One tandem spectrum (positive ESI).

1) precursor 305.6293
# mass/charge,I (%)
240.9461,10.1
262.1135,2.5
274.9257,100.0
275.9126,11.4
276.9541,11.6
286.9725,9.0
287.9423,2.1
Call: Likely inorganic or metal-containing ion. Estimated probability 0.65. It comes off at 311 s.

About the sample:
Source: Fungi
MS platform: amaZon X
Preparation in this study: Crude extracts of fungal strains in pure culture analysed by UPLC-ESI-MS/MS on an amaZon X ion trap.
Material: crude extract of pure fungal culture
Method: UPLC-ESI-MS/MS, amaZon X
Setting: root endosphere isolate
Data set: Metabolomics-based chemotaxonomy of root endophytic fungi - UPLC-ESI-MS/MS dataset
